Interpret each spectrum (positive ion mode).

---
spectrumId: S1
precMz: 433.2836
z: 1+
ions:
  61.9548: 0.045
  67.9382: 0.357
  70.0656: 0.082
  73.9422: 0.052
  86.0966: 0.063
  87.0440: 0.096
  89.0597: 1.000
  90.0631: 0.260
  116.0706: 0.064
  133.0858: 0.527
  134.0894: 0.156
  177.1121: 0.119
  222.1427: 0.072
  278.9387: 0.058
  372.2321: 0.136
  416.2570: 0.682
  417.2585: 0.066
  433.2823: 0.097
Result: [M+NH4]+ of C18H38O10, probably Nonaethylene glycol, OCCOCCOCCOCCOCCOCCOCCOCCOCCO. Likely class: Organooxygen compounds. What was isolated is the M+1 isotope of that ion. (p = 0.79). Elutes at 5.9 min. Energy setting: 30.

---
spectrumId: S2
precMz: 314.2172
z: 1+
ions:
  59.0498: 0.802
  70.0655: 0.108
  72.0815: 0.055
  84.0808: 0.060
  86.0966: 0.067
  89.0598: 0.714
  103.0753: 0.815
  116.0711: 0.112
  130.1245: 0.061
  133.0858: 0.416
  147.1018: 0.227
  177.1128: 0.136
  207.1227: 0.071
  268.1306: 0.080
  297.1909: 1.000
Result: [M+NH4]+ of C13H28O7, probably hexaethylene glycol monomethyl ether, COCCOCCOCCOCCOCCOCCO. Likely class: Organooxygen compounds. (p = 0.77). Elutes at 6.0 min. Energy setting: 30.
Peak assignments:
  59.0498 C3H7O+
  89.0598 C4H9O2+
  103.0753 C5H11O2+ (*CCOCCOC)
  147.1018 C7H15O3+ (*CCOCCOCCOC)
  297.1909 C13H29O7+ (loss of NH3)
Ranked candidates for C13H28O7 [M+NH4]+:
  hexaethylene glycol monomethyl ether, COCCOCCOCCOCCOCCOCCO, p=77%
  none of these, p=23%

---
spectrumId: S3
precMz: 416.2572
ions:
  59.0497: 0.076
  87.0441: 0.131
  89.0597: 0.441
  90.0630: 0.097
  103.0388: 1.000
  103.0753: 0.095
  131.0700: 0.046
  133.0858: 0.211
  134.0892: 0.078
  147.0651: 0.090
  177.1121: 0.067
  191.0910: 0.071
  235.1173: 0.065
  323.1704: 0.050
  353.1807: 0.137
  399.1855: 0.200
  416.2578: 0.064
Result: [M+H]+ of C18H38O10, probably Nonaethylene glycol, OCCOCCOCCOCCOCCOCCOCCOCCOCCO. Likely class: Organooxygen compounds. What was isolated is the M+1 isotope of that ion. (p = 0.84) The spectrum may be mixed. Elutes at 6.1 min. Energy setting: 30.

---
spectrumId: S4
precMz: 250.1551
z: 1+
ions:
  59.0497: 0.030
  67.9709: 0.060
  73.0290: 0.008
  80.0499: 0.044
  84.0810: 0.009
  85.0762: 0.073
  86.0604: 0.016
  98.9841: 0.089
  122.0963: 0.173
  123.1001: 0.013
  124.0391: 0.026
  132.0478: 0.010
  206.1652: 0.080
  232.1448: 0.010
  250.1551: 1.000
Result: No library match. No confident formula. Mass differences fit CO2 to 206.1652. Fragments with one fitting formula: 124.0391 C6H6NO2+, 122.0963 C8H12N+, 86.0604 C4H8NO+, 85.0762 C4H9N2+, 84.0810 C5H10N+, 80.0499 C5H6N+, 59.0497 C3H7O+. Elutes at 6.1 min. Energy setting: 30.

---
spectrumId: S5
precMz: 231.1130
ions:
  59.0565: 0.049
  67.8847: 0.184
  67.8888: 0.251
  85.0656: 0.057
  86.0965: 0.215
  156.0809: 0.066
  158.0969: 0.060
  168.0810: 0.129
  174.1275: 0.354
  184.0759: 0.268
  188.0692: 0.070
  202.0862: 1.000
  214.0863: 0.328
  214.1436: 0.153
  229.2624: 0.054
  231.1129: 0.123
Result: Ion formula probably C13H15N2O2+. (p = 0.75). Elutes at 6.4 min. Energy setting: 30.
Peak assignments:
  85.0656 C5H9O+
  156.0809 C11H10N+ (loss of C2H5NO2)
  158.0969 C11H12N+ (loss of C2H3NO2)
  168.0810 C12H10N+ (loss of CH5NO2)
  184.0759 C12H10NO+ (loss of CH5NO)
  202.0862 C12H12NO2+ (loss of CH3N)
  214.0863 C13H12NO2+ (loss of NH3)
  231.1129 precursor

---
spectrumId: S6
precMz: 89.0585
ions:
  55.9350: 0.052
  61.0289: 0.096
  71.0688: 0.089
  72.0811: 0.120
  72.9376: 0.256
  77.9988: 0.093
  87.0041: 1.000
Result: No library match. No confident formula. Fragments with one fitting formula: 61.0289 C2H5O2+. The spectrum may be mixed. Elutes at 6.5 min. Energy setting: 30.

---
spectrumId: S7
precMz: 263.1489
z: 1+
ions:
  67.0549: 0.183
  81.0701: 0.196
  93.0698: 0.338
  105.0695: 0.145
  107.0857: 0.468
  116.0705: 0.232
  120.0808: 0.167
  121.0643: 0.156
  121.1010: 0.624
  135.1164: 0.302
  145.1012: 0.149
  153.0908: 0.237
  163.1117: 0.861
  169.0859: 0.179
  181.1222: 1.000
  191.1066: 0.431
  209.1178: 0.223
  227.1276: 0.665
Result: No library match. No confident formula. Mass differences fit 2 H2O to 227.1276, 3 H2O to 209.1178. Fragments with one fitting formula: 120.0808 C8H10N+, 116.0705 C5H10NO2+, 81.0701 C6H9+, 67.0549 C5H7+. Elutes at 6.5 min. Energy setting: 30.

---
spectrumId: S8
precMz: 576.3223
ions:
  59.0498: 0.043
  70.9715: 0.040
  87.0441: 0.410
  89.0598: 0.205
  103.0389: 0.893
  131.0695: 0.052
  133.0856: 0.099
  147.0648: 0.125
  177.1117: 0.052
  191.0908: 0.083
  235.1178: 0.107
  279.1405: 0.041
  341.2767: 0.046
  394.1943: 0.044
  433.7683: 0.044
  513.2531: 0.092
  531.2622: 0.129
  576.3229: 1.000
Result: C24H50NO14+; most likely C24H46O14 as [M+NH4]+. No structure assigned. Likely class: Carboxylic acids and derivatives. (p = 0.81). Elutes at 6.9 min. Energy setting: 30.
Peak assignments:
  59.0498 C3H7O+
  87.0441 C4H7O2+
  89.0598 C4H9O2+
  103.0389 C4H7O3+
  131.0695 C6H11O3+
  147.0648 C6H11O4+
  177.1117 C8H17O4+
  191.0908 C8H15O5+
  235.1178 C10H19O6+
  513.2531 C22H41O13+ (loss of C2H9NO)
  576.3229 precursor
Ranked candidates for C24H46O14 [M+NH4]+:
  COC(=O)CCOCCOCCOCCOCCOCCOCCOCCOCCOCCOCC(=O)O, p=14%
  O=CCOCCOCCOCCOCCOCCOCCOCCOCCOCCOCCOCC(=O)O, p=14%
  CC(=O)OCCOCCOCCOCCOCCOCCOCCOCCOCCOCCOCC(=O)O, p=14%
  COC(=O)COCCOCCOCCOCCOCCOCCOCCOCCOCCOCC(=O)OC, p=4%
  none of these, p=54%

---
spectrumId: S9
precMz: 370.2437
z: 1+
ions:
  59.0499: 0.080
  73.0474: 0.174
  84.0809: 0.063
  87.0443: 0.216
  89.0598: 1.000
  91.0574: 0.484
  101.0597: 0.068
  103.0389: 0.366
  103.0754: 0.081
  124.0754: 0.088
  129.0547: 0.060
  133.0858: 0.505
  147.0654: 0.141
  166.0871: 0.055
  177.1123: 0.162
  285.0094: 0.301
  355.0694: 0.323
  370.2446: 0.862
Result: Ion formula probably C16H36NO8+. The call may need more than this one scan. (p = 0.83). Elutes at 7.0 min. Energy setting: 30.
Peak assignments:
  59.0499 C3H7O+
  87.0443 C4H7O2+
  89.0598 C4H9O2+
  101.0597 C5H9O2+
  103.0389 C4H7O3+
  103.0754 C5H11O2+
  129.0547 C6H9O3+
  147.0654 C6H11O4+
  166.0871 C9H12NO2+
  177.1123 C8H17O4+
  370.2446 precursor

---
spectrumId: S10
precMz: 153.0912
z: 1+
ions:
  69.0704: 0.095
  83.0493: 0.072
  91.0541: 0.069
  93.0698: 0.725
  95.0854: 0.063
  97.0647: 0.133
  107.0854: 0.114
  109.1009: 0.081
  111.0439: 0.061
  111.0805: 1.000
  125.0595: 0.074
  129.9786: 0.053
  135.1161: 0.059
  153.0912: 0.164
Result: Ion formula C9H13O2+; adduct and structure open. A better scan would help confirm this. (p = 0.97). Elutes at 7.0 min. Energy setting: 30.
Peak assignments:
  69.0704 C5H9+ (loss of C4H4O2)
  83.0493 C5H7O+ (loss of C4H6O)
  91.0541 C7H7+ (loss of C2H6O2)
  93.0698 C7H9+ (loss of C2H4O2)
  95.0854 C7H11+ (loss of C2H2O2)
  97.0647 C6H9O+ (loss of C3H4O)
  107.0854 C8H11+ (loss of CH2O2)
  109.1009 C8H13+ (loss of CO2)
  111.0439 C6H7O2+ (loss of C3H6)
  111.0805 C7H11O+ (loss of C2H2O)
  125.0595 C7H9O2+ (loss of C2H4)
  153.0912 precursor

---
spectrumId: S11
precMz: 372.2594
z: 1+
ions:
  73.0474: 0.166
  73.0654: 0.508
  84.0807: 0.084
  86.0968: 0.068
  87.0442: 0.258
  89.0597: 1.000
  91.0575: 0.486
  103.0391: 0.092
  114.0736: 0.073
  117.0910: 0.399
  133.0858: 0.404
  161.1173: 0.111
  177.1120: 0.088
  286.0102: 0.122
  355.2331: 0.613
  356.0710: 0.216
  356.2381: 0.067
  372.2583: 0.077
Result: Tentatively CCOCCOCCOCCOCCOCCOCCOCCO (C16H34O8, [M+NH4]+). Likely class: Organooxygen compounds. (p = 0.69). Elutes at 7.3 min. Energy setting: 30.
Peak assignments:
  73.0654 C4H9O+
  87.0442 C4H7O2+
  89.0597 C4H9O2+
  103.0391 C4H7O3+
  117.0910 C6H13O2+
  161.1173 C8H17O3+
  177.1120 C8H17O4+
  355.2331 C16H35O8+ (loss of NH3)
  372.2583 precursor
Ranked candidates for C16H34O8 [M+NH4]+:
  CCOCCOCCOCCOCCOCCOCCOCCO, p=69%
  none of these, p=31%

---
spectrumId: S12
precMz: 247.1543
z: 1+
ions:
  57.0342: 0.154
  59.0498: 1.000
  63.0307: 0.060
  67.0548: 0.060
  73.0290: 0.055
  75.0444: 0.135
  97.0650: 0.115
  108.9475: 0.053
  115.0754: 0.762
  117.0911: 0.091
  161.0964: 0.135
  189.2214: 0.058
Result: C12H23O5+; most likely C12H22O5 as [M+H]+. No structure assigned. (p = 0.70). Elutes at 7.3 min. Energy setting: 30.
Peak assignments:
  57.0342 C3H5O+
  59.0498 C3H7O+
  67.0548 C5H7+
  73.0290 C3H5O2+
  75.0444 C3H7O2+
  97.0650 C6H9O+
  115.0754 C6H11O2+
  117.0911 C6H13O2+
  161.0964 C11H13O+ (loss of CH10O4)

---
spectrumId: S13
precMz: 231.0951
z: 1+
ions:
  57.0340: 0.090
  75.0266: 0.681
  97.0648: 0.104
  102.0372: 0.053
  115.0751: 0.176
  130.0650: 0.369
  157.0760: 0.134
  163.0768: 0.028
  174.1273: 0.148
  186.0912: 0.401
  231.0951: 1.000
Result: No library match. No confident formula. Fragments with one fitting formula: 157.0760 C10H9N2+, 130.0650 C9H8N+, 57.0340 C3H5O+. Elutes at 7.4 min. Energy setting: 30.

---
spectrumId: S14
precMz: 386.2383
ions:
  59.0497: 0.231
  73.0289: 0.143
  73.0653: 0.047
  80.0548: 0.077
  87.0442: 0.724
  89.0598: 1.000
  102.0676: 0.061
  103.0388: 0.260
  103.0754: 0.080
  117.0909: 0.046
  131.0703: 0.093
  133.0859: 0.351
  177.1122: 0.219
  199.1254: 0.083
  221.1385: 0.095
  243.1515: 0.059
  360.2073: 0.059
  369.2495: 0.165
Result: C16H36NO9+; most likely C16H32O9 as [M+NH4]+. No structure assigned. A better scan would help confirm this. (p = 0.75). Elutes at 7.5 min. Energy setting: 30.
Peak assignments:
  59.0497 C3H7O+
  73.0289 C3H5O2+
  73.0653 C4H9O+
  87.0442 C4H7O2+
  89.0598 C4H9O2+
  103.0388 C4H7O3+
  103.0754 C5H11O2+
  117.0909 C6H13O2+
  131.0703 C6H11O3+
  177.1122 C8H17O4+
  221.1385 C10H21O5+

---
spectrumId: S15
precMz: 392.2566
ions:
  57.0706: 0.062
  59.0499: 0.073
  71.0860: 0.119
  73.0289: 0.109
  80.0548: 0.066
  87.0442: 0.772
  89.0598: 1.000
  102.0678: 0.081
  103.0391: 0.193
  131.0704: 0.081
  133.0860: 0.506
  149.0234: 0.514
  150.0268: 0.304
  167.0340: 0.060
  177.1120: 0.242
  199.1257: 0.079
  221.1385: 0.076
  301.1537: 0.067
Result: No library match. No confident formula. Fragments with one fitting formula: 131.0704 C6H11O3+, 103.0391 C4H7O3+, 89.0598 C4H9O2+, 87.0442 C4H7O2+, 73.0289 C3H5O2+, 71.0860 C5H11+. The spectrum may be mixed. Elutes at 7.7 min. Energy setting: 30.

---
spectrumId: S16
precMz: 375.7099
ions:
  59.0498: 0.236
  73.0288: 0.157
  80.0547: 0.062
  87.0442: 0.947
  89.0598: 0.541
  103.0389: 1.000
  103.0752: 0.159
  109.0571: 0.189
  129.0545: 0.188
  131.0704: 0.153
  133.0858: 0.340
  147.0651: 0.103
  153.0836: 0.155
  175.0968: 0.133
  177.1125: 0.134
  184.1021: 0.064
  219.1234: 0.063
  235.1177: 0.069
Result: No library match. No confident formula. Fragments with one fitting formula: 147.0651 C6H11O4+, 131.0704 C6H11O3+, 129.0545 C6H9O3+, 103.0752 C5H11O2+, 103.0389 C4H7O3+, 89.0598 C4H9O2+, 87.0442 C4H7O2+, 73.0288 C3H5O2+, 59.0498 C3H7O+. The spectrum may be mixed. Elutes at 8.0 min. Energy setting: 30.

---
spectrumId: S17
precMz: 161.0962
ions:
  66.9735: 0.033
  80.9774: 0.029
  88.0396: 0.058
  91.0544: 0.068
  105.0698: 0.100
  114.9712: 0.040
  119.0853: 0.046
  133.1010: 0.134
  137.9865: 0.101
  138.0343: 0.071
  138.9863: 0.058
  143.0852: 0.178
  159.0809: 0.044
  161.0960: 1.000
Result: Ion formula probably C11H13O+. (p = 0.77). Elutes at 8.0 min. Energy setting: 30.
Peak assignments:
  91.0544 C7H7+ (loss of C4H6O)
  105.0698 C8H9+ (loss of C3H4O)
  119.0853 C9H11+ (loss of C2H2O)
  143.0852 C11H11+ (loss of H2O)
  161.0960 precursor

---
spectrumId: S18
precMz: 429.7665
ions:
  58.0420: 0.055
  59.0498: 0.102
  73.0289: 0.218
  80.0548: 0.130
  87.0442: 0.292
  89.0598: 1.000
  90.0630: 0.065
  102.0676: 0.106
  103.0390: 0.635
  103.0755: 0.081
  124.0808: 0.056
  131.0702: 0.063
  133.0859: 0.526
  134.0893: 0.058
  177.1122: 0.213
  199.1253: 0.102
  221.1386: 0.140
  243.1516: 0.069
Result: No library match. No confident formula. Fragments with one fitting formula: 131.0702 C6H11O3+, 103.0755 C5H11O2+, 103.0390 C4H7O3+, 89.0598 C4H9O2+, 87.0442 C4H7O2+, 73.0289 C3H5O2+, 59.0498 C3H7O+. The spectrum may be mixed. Elutes at 8.3 min. Energy setting: 30.

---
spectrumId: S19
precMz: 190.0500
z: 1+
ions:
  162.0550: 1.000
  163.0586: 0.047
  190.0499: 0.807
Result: [M+H]+ of C10H7NO3, probably Kynurenic acid, O=C(O)c1cc(=O)c2ccccc2[nH]1. Likely class: Quinolines and derivatives. (p = 0.76). Elutes at 8.3 min. Energy setting: 30.
Peak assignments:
  162.0550 C9H8NO2+ (loss of CO)
  190.0499 precursor
Ranked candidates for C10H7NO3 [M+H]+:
  Kynurenic acid, O=C(O)c1cc(=O)c2ccccc2[nH]1, p=76%
  none of these, p=24%

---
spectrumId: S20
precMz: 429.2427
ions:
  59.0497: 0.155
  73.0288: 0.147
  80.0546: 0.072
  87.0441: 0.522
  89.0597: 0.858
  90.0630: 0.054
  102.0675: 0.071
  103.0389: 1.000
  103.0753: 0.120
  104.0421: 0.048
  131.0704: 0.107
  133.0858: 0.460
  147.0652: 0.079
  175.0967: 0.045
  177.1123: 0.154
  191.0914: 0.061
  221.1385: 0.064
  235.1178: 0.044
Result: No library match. Tentative formulas, best first: C17H37N2O10+ 0.12. Fragments with one fitting formula: 147.0652 C6H11O4+, 131.0704 C6H11O3+, 103.0753 C5H11O2+, 103.0389 C4H7O3+, 89.0597 C4H9O2+, 87.0441 C4H7O2+, 73.0288 C3H5O2+, 59.0497 C3H7O+. The spectrum may be mixed. Elutes at 8.3 min. Energy setting: 30.

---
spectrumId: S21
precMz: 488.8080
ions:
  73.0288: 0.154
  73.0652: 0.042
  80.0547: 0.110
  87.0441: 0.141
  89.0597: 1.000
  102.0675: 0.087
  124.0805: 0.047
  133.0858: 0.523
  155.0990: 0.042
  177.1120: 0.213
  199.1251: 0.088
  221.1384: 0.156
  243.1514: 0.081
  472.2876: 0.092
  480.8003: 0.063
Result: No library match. No confident formula. Fragments with one fitting formula: 89.0597 C4H9O2+, 87.0441 C4H7O2+, 73.0288 C3H5O2+. The spectrum may be mixed. Elutes at 8.5 min. Energy setting: 30.

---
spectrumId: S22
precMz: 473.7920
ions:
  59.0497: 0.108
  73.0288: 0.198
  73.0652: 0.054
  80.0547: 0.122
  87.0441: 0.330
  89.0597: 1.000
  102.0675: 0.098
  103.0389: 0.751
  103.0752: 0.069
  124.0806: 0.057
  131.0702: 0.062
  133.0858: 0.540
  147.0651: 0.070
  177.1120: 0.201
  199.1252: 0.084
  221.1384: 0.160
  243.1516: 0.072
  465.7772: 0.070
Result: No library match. No confident formula. Fragments with one fitting formula: 131.0702 C6H11O3+, 103.0752 C5H11O2+, 103.0389 C4H7O3+, 89.0597 C4H9O2+, 87.0441 C4H7O2+, 73.0652 C4H9O+, 73.0288 C3H5O2+, 59.0497 C3H7O+. The spectrum may be mixed. Elutes at 8.5 min. Energy setting: 30.

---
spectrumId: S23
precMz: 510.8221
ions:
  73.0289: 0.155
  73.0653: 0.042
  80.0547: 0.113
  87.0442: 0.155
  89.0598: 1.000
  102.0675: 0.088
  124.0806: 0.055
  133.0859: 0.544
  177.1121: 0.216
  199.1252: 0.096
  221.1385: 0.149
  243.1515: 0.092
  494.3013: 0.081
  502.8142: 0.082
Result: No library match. No confident formula. Fragments with one fitting formula: 89.0598 C4H9O2+, 87.0442 C4H7O2+, 73.0289 C3H5O2+. The spectrum may be mixed. Elutes at 8.6 min. Energy setting: 30.

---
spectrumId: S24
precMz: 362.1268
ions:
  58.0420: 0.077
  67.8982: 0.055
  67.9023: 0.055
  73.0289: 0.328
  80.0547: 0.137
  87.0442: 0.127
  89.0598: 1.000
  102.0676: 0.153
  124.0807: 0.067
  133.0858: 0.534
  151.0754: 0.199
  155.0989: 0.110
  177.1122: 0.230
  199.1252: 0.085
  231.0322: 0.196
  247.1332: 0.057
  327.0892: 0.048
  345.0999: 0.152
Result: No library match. Tentative formulas, best first: C15H24NO7S+ 0.61. Under C15H24NO7S+: fragments: 345.0999 C15H21O7S+, 327.0892 C15H19O6S+, 231.0322 C9H11O5S+, 177.1122 C8H17O4+, 151.0754 C9H11O2+, 89.0598 C4H9O2+, 87.0442 C4H7O2+, 73.0289 C3H5O2+. The spectrum may be mixed. Elutes at 8.7 min. Energy setting: 30.

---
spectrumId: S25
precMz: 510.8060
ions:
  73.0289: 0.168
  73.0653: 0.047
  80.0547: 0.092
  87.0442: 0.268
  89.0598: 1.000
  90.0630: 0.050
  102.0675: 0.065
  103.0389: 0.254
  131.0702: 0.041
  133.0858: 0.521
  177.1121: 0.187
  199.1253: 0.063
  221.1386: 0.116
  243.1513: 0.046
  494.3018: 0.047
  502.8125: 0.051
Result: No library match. No confident formula. Fragments with one fitting formula: 103.0389 C4H7O3+, 89.0598 C4H9O2+, 87.0442 C4H7O2+, 73.0289 C3H5O2+. The spectrum may be mixed. Elutes at 8.7 min. Energy setting: 30.

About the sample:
Instrument: Thermo Scientific Q Exactive Plus
